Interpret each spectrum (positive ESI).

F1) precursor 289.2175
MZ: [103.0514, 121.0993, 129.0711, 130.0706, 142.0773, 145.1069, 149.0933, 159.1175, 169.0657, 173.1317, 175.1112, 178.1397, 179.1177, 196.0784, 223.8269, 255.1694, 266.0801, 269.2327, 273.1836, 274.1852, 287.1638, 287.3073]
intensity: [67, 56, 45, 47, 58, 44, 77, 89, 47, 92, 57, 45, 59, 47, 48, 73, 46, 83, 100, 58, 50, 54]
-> Best ion formula, uncertain: C19H29O2+. Retention time: 275 s.

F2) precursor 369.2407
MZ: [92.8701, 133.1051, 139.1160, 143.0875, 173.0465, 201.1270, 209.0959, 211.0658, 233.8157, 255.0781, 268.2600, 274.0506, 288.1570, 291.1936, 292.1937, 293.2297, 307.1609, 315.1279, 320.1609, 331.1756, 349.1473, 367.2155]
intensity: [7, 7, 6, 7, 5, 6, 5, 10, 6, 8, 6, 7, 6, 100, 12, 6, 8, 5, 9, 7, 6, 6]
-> Best ion formula, uncertain: C22H34NaO3+. Another ion of the same compound would help confirm this. (p = 0.51). Retention time: 302 s.
Peak assignments: 209.0959: C13H14NaO+; 291.1936: C16H28NaO3+

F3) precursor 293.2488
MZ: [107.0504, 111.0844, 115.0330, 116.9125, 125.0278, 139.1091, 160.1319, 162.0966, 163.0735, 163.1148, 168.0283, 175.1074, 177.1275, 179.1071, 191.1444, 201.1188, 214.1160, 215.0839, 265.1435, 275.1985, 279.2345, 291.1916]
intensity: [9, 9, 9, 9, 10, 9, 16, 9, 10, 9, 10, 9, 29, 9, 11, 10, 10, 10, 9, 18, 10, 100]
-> Best ion formula, uncertain: C19H33O2+. The call may need more than this one scan. Much of the strong signal is not assigned to this ion. Retention time: 318 s.

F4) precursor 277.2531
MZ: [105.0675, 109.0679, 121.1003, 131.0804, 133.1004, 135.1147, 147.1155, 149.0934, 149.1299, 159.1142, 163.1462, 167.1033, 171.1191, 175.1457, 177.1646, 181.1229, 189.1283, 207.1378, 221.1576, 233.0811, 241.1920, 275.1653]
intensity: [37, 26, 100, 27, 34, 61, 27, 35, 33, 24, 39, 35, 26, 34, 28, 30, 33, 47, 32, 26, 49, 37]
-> Best ion formula, uncertain: C19H33O+. Retention time: 422 s.

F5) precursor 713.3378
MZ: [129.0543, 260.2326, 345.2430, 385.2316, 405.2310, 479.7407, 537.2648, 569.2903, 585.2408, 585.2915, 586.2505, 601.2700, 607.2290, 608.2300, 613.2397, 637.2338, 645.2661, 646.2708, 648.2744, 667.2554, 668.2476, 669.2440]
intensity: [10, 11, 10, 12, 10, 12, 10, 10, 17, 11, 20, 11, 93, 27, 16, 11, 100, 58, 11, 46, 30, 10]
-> Best ion formula, uncertain: C41H46N4NaO6+. Another ion of the same compound would help confirm this. (p = 0.62). Retention time: 566 s.
Peak assignments: 129.0543: C6H9O3+; 645.2661: C36H38N4NaO6+

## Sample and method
Source: Cyanobacteria
Acquired on: maXis
Preparation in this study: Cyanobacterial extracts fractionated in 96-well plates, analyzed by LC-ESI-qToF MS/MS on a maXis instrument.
Sample metadata: method: LC-ESI-qToF MS/MS, maXis
Data set: Cyanobacteria
